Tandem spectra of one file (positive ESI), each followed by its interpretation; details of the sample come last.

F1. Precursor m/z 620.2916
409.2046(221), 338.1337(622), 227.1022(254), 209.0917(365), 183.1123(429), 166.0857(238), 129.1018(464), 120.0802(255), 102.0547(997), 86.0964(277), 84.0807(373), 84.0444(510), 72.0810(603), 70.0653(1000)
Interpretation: By mass alone: 102.0547 C4H8NO2+, 72.0810 C4H10N+, 70.0653 C4H8N+. Possible markers: 70.0653 (proline immonium). Candidate ion formulas, none certain: C29H42N5O10+, score 0.12. Observed at 2.9 min.

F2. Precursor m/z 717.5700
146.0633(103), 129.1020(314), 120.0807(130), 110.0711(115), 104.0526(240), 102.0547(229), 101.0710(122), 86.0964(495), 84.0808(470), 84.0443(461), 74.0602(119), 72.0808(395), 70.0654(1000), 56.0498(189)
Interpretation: By mass alone: 86.0964 C5H12N+, 84.0808 C5H10N+, 70.0654 C4H8N+. Possible markers: 86.0964 (leucine or isoleucine immonium), 84.0808 (lysine or pipecolate immonium), 70.0654 (proline immonium). Observed at 3.5 min.

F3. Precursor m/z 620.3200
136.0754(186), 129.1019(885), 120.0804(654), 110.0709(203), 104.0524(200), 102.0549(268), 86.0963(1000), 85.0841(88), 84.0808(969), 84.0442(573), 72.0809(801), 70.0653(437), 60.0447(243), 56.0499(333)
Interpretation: By mass alone: 129.1019 C6H13N2O+, 86.0963 C5H12N+, 84.0808 C5H10N+. Possible markers: 86.0963 (leucine or isoleucine immonium), 84.0808 (lysine or pipecolate immonium). Observed at 3.8 min.

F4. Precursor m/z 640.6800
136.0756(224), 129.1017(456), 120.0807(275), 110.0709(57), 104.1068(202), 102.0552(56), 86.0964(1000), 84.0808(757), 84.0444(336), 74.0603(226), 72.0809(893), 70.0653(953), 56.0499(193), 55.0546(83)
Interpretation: By mass alone: 86.0964 C5H12N+, 72.0809 C4H10N+, 70.0653 C4H8N+. Possible markers: 86.0964 (leucine or isoleucine immonium), 70.0653 (proline immonium). Observed at 4.0 min.

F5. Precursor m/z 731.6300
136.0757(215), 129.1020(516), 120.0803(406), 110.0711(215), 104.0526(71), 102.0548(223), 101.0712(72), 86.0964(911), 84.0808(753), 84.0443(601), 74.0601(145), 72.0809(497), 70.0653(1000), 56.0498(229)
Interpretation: By mass alone: 86.0964 C5H12N+, 84.0808 C5H10N+, 70.0653 C4H8N+. Possible markers: 86.0964 (leucine or isoleucine immonium), 84.0808 (lysine or pipecolate immonium), 70.0653 (proline immonium). Observed at 4.3 min.

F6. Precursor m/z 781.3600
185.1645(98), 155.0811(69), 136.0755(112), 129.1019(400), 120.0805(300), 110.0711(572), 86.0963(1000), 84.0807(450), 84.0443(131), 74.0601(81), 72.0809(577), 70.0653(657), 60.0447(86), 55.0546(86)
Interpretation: By mass alone: 86.0963 C5H12N+, 72.0809 C4H10N+, 70.0653 C4H8N+. Possible markers: 86.0963 (leucine or isoleucine immonium), 70.0653 (proline immonium). Observed at 4.5 min.

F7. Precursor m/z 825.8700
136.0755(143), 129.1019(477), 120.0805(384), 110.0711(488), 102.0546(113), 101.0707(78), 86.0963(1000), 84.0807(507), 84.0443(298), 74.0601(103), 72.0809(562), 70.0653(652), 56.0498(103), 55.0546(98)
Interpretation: By mass alone: 86.0963 C5H12N+, 72.0809 C4H10N+, 70.0653 C4H8N+. Possible markers: 86.0963 (leucine or isoleucine immonium), 70.0653 (proline immonium). Observed at 4.5 min.

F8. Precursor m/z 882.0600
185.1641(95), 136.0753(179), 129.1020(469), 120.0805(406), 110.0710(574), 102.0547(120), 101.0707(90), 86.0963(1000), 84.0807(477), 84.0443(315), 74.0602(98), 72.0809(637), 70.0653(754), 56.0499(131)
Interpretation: By mass alone: 86.0963 C5H12N+, 72.0809 C4H10N+, 70.0653 C4H8N+. Possible markers: 86.0963 (leucine or isoleucine immonium), 70.0653 (proline immonium). Observed at 4.5 min.

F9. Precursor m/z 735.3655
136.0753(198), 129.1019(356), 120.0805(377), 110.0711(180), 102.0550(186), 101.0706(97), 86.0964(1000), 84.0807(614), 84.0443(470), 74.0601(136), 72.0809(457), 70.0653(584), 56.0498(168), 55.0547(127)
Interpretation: By mass alone: 86.0964 C5H12N+, 84.0807 C5H10N+, 70.0653 C4H8N+. Possible markers: 86.0964 (leucine or isoleucine immonium), 84.0807 (lysine or pipecolate immonium), 70.0653 (proline immonium). Observed at 4.6 min.

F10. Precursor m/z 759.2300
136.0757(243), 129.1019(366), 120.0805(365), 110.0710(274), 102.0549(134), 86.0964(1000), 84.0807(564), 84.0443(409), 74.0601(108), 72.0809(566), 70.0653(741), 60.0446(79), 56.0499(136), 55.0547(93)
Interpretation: By mass alone: 86.0964 C5H12N+, 72.0809 C4H10N+, 70.0653 C4H8N+. Possible markers: 86.0964 (leucine or isoleucine immonium), 70.0653 (proline immonium). Observed at 4.6 min.

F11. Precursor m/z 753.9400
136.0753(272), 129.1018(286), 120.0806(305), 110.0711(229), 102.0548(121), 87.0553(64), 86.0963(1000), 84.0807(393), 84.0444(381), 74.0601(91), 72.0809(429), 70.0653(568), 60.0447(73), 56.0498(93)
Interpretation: By mass alone: 86.0963 C5H12N+, 72.0809 C4H10N+, 70.0653 C4H8N+. Possible markers: 86.0963 (leucine or isoleucine immonium), 70.0653 (proline immonium). Observed at 4.6 min.

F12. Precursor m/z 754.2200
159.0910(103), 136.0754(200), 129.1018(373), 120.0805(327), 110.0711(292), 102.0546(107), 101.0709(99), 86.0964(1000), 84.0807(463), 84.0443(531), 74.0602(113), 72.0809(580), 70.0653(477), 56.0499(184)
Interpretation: By mass alone: 86.0964 C5H12N+, 84.0443 C4H6NO+, 72.0809 C4H10N+. Possible markers: 86.0964 (leucine or isoleucine immonium), 84.0443 (glutamate or glutamine fragment). Observed at 4.7 min.

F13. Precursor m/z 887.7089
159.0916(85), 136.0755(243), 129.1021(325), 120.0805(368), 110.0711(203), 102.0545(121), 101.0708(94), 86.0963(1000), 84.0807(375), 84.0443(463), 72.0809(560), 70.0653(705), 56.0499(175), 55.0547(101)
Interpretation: By mass alone: 86.0963 C5H12N+, 72.0809 C4H10N+, 70.0653 C4H8N+. Possible markers: 86.0963 (leucine or isoleucine immonium), 70.0653 (proline immonium). Observed at 4.8 min.

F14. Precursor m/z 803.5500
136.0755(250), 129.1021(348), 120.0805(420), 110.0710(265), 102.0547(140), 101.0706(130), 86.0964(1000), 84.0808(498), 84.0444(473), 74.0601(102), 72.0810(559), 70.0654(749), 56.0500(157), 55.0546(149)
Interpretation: By mass alone: 86.0964 C5H12N+, 72.0810 C4H10N+, 70.0654 C4H8N+. Possible markers: 86.0964 (leucine or isoleucine immonium), 70.0654 (proline immonium). Observed at 4.8 min.

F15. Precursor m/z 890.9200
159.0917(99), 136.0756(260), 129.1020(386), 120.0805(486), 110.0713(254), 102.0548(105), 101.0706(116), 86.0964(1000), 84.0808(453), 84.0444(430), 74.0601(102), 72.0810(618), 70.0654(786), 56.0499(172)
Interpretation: By mass alone: 86.0964 C5H12N+, 72.0810 C4H10N+, 70.0654 C4H8N+. Possible markers: 86.0964 (leucine or isoleucine immonium), 70.0654 (proline immonium). Observed at 4.9 min.

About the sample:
Source: Mus musculus
Instrument: Q Exactive
Preparation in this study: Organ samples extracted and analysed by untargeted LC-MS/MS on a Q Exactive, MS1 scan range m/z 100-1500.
This injection: material: brain; sex: female
Data set: ABX 3D Mouse Plates 22-28
Tags: 3DMouse
Repository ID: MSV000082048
